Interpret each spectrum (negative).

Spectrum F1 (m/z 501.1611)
59.0138(4)(C2H3O2-) 71.0138(19)(C3H3O2-) 87.0087(13)(C3H3O3-) 89.0243(6)(C3H5O3-) 96.9601(5) 130.0872(22) 131.0909(5) 133.0506(100)(C5H9O4-) 134.0374(11)(C8H6O2-•) 160.0163(3) 175.0401(4) 193.0503(10)(C10H9O4-) 367.1028(11) 385.1134(6)
-> Best ion formula, uncertain: C22H29O13-. CE 27.5.

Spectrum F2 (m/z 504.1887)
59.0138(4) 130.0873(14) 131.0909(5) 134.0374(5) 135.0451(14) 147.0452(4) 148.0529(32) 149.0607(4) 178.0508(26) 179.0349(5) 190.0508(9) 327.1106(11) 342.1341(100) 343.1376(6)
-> C25H30NO10-; most likely C25H31NO10 as [M-H]-. No structure assigned. CE 27.5.

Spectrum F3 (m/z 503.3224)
59.0137(19)(C2H3O2-) 70.9521(8) 71.0138(16)(C3H3O2-) 88.9880(10)(C2HO4-) 110.9855(8) 113.0242(9)(C5H5O3-) 185.0217(14) 265.2522(8) 281.2485(100)(C18H33O2-) 295.2309(7) 295.2639(92)(C19H35O2-) 305.2465(8) 323.2587(21) 414.3018(15)
-> Best ion formula, uncertain: C26H47O9-. CE 27.5.

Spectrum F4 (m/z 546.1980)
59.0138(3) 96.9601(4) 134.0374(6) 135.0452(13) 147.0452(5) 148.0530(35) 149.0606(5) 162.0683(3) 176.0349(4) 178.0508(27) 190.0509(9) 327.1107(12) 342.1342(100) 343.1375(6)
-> C27H32NO11-; most likely C27H33NO11 as [M-H]-. No structure assigned. CE 27.5.

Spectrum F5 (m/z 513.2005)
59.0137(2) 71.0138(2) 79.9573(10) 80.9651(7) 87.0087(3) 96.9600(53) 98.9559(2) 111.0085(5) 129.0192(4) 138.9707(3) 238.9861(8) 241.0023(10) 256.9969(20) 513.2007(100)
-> Small ions: 111.0085 C5H3O3-, 87.0087 C3H3O3-. CE 27.5.

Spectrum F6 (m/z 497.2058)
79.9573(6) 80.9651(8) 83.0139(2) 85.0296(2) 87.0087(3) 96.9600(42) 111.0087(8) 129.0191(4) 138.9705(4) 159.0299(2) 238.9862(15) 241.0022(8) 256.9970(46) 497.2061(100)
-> Small ions: 111.0087 C5H3O3-, 87.0087 C3H3O3-. CE 27.5.

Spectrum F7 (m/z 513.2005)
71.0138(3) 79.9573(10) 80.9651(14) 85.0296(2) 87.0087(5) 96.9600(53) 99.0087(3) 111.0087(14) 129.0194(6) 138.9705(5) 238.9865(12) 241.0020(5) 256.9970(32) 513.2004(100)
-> Small ions: 129.0194 C5H5O4-, 111.0087 C5H3O3-, 99.0087 C4H3O3-, 87.0087 C3H3O3-, 71.0138 C3H3O2-. CE 27.5.

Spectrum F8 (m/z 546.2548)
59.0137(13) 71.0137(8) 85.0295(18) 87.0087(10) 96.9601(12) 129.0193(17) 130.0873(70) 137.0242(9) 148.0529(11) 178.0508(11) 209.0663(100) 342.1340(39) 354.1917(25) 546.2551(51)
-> Small ions: 137.0242 C7H5O3-, 130.0873 C6H12NO2-, 87.0087 C3H3O3-, 85.0295 C4H5O2-, 71.0137 C3H3O2-, 59.0137 C2H3O2-. CE 27.5.

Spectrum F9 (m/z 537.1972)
59.0138(47)(C2H3O2-) 71.0138(34)(C3H3O2-) 85.0294(13)(C4H5O2-) 89.0244(43)(C3H5O3-) 101.0244(17)(C4H5O3-) 113.0245(13)(C5H5O3-) 119.0349(18)(C4H7O4-) 122.0374(14)(C7H6O2-•) 149.0244(25)(C8H5O3-) 150.0321(93)(C8H6O3-•) 165.0555(100)(C9H9O3-) 179.0564(17)(C6H11O6-) 195.0661(70)(C10H11O4-) 327.1233(20)
-> [M-H]- of C26H34O12; a weak lead is COc1cc(C(O)C(COC2OC(CO)C(O)C(O)C2O)Oc2ccc(C=CCO)cc2OC)ccc1O or something close to it. CE 27.5.

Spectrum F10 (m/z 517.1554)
59.0138(9)(C2H3O2-) 71.0138(8)(C3H3O2-) 89.0244(8)(C3H5O3-) 101.0244(5)(C4H5O3-) 113.0244(4) 132.0216(13) 134.0373(7) 160.0164(61) 175.0399(100)(C10H7O3-) 176.0434(4) 193.0504(15)(C10H9O4-) 337.0920(4) 341.1085(5) 517.1556(21)(C22H29O14- (precursor))
-> [M-H]- of C22H30O14; a weak lead is COc1cc(C=CC(=O)OCC2OC(CO)(OC3OC(CO)C(O)C(O)C3O)C(O)C2O)ccc1O or something close to it. CE 27.5.
Chance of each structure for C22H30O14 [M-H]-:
  Arillatose B, COc1cc(C=CC(=O)OCC2OC(OC3(CO)OC(CO)C(O)C3O)C(O)C(O)C2O)ccc1O 0.16
  COc1cc(C=CC(=O)OCC2OC(CO)(OC3OC(CO)C(O)C(O)C3O)C(O)C2O)ccc1O 0.07
  not listed 0.77

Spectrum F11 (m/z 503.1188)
65.0032(14)(C4HO-) 136.9879(22) 164.9827(17) 213.0192(16) 255.0295(60) 283.0244(100) 284.0320(68) 299.0557(94) 308.0325(14) 323.0552(16) 341.0664(15)(C18H13O7- (loss of C6H10O5)) 361.2017(22) 488.0956(28)(C23H20O12-•) 503.1188(59)(C24H23O12- (precursor))
-> [M-H]- of C24H24O12; a weak lead is Rhamnocitrin 3-(6''-acetylglucoside), COc1cc(O)c2c(=O)c(OC3OC(COC(C)=O)C(O)C(O)C3O)c(-c3ccc(O)cc3)oc2c1 or something close to it. Likely class: Flavonoids. CE 27.5.
Chance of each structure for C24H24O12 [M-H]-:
  Rhamnocitrin 3-(6''-acetylglucoside), COc1cc(O)c2c(=O)c(OC3OC(COC(C)=O)C(O)C(O)C3O)c(-c3ccc(O)cc3)oc2c1 0.05
  COc1ccc(-c2oc3cc(O)cc(O)c3c(=O)c2OC2OC(COC(C)=O)C(O)C(O)C2O)cc1 (in silico) 0.05
  COc1ccc(-c2oc3cc(OC4OC(COC(C)=O)C(O)C(O)C4O)cc(O)c3c(=O)c2O)cc1 0.04
  not listed 0.86

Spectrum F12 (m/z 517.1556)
59.0137(10)(C2H3O2-) 71.0138(9)(C3H3O2-) 89.0244(10)(C3H5O3-) 96.9600(7) 101.0244(6)(C4H5O3-) 113.0245(4) 132.0216(13) 134.0373(19)(C8H6O2-•) 160.0164(64) 175.0398(100)(C10H7O3-) 193.0504(34)(C10H9O4-) 319.1393(4) 341.1087(4) 517.1561(25)(C22H29O14- (precursor))
-> [M-H]- of C22H30O14; a weak lead is COc1cc(C=CC(=O)OCC2OC(CO)(OC3OC(CO)C(O)C(O)C3O)C(O)C2O)ccc1O or something close to it. Likely class: Cinnamic acids and derivatives. CE 27.5.
Chance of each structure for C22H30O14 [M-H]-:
  Arillatose B, COc1cc(C=CC(=O)OCC2OC(OC3(CO)OC(CO)C(O)C3O)C(O)C(O)C2O)ccc1O 0.16
  COc1cc(C=CC(=O)OCC2OC(CO)(OC3OC(CO)C(O)C(O)C3O)C(O)C2O)ccc1O 0.07
  not listed 0.77

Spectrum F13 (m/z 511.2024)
59.0138(25)(C2H3O2-) 71.0138(19)(C3H3O2-) 85.0295(17)(C4H5O2-) 87.0087(5)(C3H3O3-) 89.0244(10)(C3H5O3-) 97.0294(7)(C5H5O2-) 99.0089(5)(C4H3O3-) 101.0244(9)(C4H5O3-) 113.0244(6)(C5H5O3-) 129.0192(8)(C5H5O4-) 139.0764(8)(C8H11O2-) 191.0564(5)(C7H11O6-) 319.1396(17)(C14H23O8- (loss of C7H12O6)) 511.2025(100)(C21H35O14- (precursor))
-> Best ion formula, uncertain: C21H35O14-. CE 27.5.

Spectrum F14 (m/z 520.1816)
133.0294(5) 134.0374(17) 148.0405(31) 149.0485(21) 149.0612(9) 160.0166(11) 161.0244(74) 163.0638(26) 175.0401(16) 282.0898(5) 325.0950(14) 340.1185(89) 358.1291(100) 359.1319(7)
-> C25H30NO11-; most likely C25H31NO11 as [M-H]-. No structure assigned. CE 27.5.

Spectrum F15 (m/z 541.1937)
83.0502(14)(C5H7O-) 85.0295(10)(C4H5O2-) 96.9600(14) 111.0815(100)(C7H11O-) 134.0374(61)(C8H6O2-•) 149.0609(13)(C9H9O2-) 160.0165(23) 173.0818(99)(C8H13O4-) 175.0400(26)(C10H7O3-) 193.0505(53)(C10H9O4-) 365.1448(14) 367.1029(78) 385.1139(9)(C17H21O10- (loss of C8H12O3)) 541.1913(52)(C25H33O13- (precursor))
-> Best ion formula, uncertain: C25H33O13-. CE 27.5.

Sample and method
Source given for the study: Bassia scoparia
Mass spectrometer: Q Exactive
Project: Reference metabolome of Bassia scoparia, several tissues, redundant spectra removed
